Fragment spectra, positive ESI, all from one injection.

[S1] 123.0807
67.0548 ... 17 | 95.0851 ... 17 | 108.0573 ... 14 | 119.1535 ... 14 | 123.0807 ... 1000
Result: Likely formula C8H10O ([M+H]+, ion C8H11O+). Retention time: 411 s.
Annotated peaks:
  m/z 67.0548 C5H7+ (C3H4O lost)
  m/z 95.0851 C7H11+ (CO lost)
  m/z 108.0573 C7H8O+•
  m/z 123.0807 C8H11O+ (precursor)
Structure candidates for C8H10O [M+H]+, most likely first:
  3,4-dimethyl-5-methylidenecyclopent-2-en-1-one, C=C1C(=O)C=C(C)C1C, p=9%
  4-ethylidene-3-methylcyclopent-2-en-1-one, CC=C1CC(=O)C=C1C, p=8%
  4-ethyl-2-methylcyclopenta-2,3-dien-1-one, CCC1=C=C(C)C(=O)C1, p=7%
  other, p=76%

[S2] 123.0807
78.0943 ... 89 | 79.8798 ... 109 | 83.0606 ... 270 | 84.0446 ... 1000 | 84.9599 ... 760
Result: Ion formula probably C8H11O+. A better scan would help confirm this. Some main peaks are unassigned, so the spectrum may be mixed. Retention time: 423 s.

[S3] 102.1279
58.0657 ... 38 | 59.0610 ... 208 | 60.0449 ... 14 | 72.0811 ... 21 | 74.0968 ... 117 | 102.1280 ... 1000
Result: Composition C6H16N+; not identified further. Retention time: 439 s.

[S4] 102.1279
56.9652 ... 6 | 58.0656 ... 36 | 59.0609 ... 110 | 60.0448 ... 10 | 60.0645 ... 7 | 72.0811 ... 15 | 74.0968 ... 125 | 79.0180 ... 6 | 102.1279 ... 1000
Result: [M+H]+ of C6H15N, probably Triethylamine, CCN(CC)CC. Retention time: 419 s.
Annotated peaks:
  m/z 58.0656 C3H8N+ (C3H8 lost)
  m/z 72.0811 C4H10N+ (C2H6 lost)
  m/z 74.0968 C4H12N+ (C2H4 lost)
  m/z 102.1279 C6H16N+ (precursor)
Structure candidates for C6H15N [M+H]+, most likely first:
  Triethylamine, CCN(CC)CC, p=79%
  other, p=21%

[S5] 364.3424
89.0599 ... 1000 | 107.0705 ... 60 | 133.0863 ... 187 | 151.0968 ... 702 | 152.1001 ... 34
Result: Tentatively 2-[2-(2-tetradecoxyethoxy)ethoxy]ethanol, CCCCCCCCCCCCCCOCCOCCOCCO or a related isomer (C20H42O4, [M+NH4]+). Likely class: Organooxygen compounds. Retention time: 428 s.
Annotated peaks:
  m/z 107.0705 C4H11O3+
  m/z 151.0968 C6H15O4+
Structure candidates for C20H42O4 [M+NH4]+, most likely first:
  2-[2-(2-tetradecoxyethoxy)ethoxy]ethanol, CCCCCCCCCCCCCCOCCOCCOCCO, p=59%
  other, p=41%

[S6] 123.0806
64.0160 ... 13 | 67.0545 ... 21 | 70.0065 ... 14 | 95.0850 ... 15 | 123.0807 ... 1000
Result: Likely formula C8H10O ([M+H]+, ion C8H11O+). Retention time: 422 s.
Annotated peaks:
  m/z 67.0545 C5H7+ (C3H4O lost)
  m/z 95.0850 C7H11+ (CO lost)
  m/z 123.0807 C8H11O+ (precursor)
Structure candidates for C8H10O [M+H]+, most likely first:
  2-cyclopent-2-en-1-ylprop-2-enal, C=C(C=O)C1C=CCC1, p=18%
  1-cyclopent-2-en-1-ylprop-2-en-1-one, C=CC(=O)C1C=CCC1, p=10%
  4-methylidenehepta-1,6-dien-3-one, C=CCC(=C)C(=O)C=C, p=6%
  other, p=66%

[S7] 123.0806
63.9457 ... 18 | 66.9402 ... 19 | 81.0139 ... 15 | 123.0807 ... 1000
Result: Ion formula probably C8H11O+. Retention time: 427 s.

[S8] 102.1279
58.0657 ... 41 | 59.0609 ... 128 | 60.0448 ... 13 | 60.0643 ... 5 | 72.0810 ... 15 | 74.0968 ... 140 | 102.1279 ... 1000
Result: [M+H]+ of C6H15N, probably Triethylamine, CCN(CC)CC. Likely class: Organonitrogen compounds. Retention time: 434 s.
Annotated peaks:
  m/z 58.0657 C3H8N+ (C3H8 lost)
  m/z 72.0810 C4H10N+ (C2H6 lost)
  m/z 74.0968 C4H12N+ (C2H4 lost)
  m/z 102.1279 C6H16N+ (precursor)
Structure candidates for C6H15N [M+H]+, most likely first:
  Triethylamine, CCN(CC)CC, p=80%
  other, p=20%

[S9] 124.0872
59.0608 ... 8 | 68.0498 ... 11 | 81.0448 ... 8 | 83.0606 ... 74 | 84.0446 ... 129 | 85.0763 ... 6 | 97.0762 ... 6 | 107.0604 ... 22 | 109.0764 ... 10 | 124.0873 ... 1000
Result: Composition C6H10N3+; not identified further. Retention time: 448 s.

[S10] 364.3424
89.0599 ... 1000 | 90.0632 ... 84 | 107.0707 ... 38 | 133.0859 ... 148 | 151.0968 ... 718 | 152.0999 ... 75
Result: Tentatively 2-[2-(2-tetradecoxyethoxy)ethoxy]ethanol, CCCCCCCCCCCCCCOCCOCCOCCO or a related isomer (C20H42O4, [M+NH4]+). Likely class: Organooxygen compounds. Retention time: 429 s.
Annotated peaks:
  m/z 151.0968 C6H15O4+
Structure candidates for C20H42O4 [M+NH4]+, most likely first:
  2-[2-(2-tetradecoxyethoxy)ethoxy]ethanol, CCCCCCCCCCCCCCOCCOCCOCCO, p=59%
  other, p=41%

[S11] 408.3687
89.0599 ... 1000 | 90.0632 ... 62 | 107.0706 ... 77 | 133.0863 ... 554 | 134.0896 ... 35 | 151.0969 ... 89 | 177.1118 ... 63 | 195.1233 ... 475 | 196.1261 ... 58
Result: Tentatively 2-[2-[2-(2-tetradecoxyethoxy)ethoxy]ethoxy]ethanol, CCCCCCCCCCCCCCOCCOCCOCCOCCO or a related isomer (C22H46O5, [M+NH4]+). Likely class: Organooxygen compounds. Retention time: 427 s.
Annotated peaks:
  m/z 107.0706 C4H11O3+
  m/z 151.0969 C6H15O4+
  m/z 195.1233 C8H19O5+
Structure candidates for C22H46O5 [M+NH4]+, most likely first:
  2-[2-[2-(2-tetradecoxyethoxy)ethoxy]ethoxy]ethanol, CCCCCCCCCCCCCCOCCOCCOCCOCCO, p=65%
  other, p=35%

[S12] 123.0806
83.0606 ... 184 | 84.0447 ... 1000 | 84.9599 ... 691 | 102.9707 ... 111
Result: Ion formula probably C8H11O+. A better scan would help confirm this. Some main peaks are unassigned, so the spectrum may be mixed. Retention time: 418 s.

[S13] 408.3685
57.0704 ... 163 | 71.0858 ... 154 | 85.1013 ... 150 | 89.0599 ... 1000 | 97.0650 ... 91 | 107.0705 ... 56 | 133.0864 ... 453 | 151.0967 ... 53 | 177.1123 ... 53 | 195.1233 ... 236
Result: Tentatively 2-[2-[2-(2-tetradecoxyethoxy)ethoxy]ethoxy]ethanol, CCCCCCCCCCCCCCOCCOCCOCCOCCO or a related isomer (C22H46O5, [M+NH4]+). Likely class: Organooxygen compounds. Retention time: 433 s.
Annotated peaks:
  m/z 57.0704 C4H9+
  m/z 71.0858 C5H11+
  m/z 85.1013 C6H13+
  m/z 97.0650 C6H9O+
  m/z 107.0705 C4H11O3+
  m/z 151.0967 C6H15O4+
  m/z 195.1233 C8H19O5+
Structure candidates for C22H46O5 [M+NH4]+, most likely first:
  2-[2-[2-(2-tetradecoxyethoxy)ethoxy]ethoxy]ethanol, CCCCCCCCCCCCCCOCCOCCOCCOCCO, p=62%
  other, p=38%

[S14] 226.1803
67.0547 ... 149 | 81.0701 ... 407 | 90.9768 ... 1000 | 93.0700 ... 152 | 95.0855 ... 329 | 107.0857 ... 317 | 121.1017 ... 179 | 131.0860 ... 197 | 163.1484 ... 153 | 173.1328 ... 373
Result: Composition C13H24NO2+; not identified further. Retention time: 441 s.
Annotated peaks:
  m/z 67.0547 C5H7+ (C8H17NO2 lost)
  m/z 81.0701 C6H9+ (C7H15NO2 lost)
  m/z 93.0700 C7H9+ (C6H15NO2 lost)
  m/z 95.0855 C7H11+ (C6H13NO2 lost)
  m/z 107.0857 C8H11+ (C5H13NO2 lost)
  m/z 121.1017 C9H13+ (C4H11NO2 lost)
  m/z 131.0860 C10H11+ (C3H13NO2 lost)
  m/z 163.1484 C12H19+ (CH5NO2 lost)
  m/z 173.1328 C13H17+ (2 H2O + NH3 lost)

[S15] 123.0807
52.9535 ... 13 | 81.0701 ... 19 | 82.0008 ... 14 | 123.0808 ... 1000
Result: Composition C8H11O+; not identified further. Retention time: 432 s.

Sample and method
Species: Homo sapiens
Instrument: Q Exactive
Preparation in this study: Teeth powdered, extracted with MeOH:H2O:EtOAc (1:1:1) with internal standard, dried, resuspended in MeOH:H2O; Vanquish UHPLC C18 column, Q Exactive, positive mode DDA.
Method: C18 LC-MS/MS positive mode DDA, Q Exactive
Material: tooth crown (enamel and dentin)
Treatment: hydrogen peroxide bleaching
Title: phase 3 300 human teeth samples
Tags: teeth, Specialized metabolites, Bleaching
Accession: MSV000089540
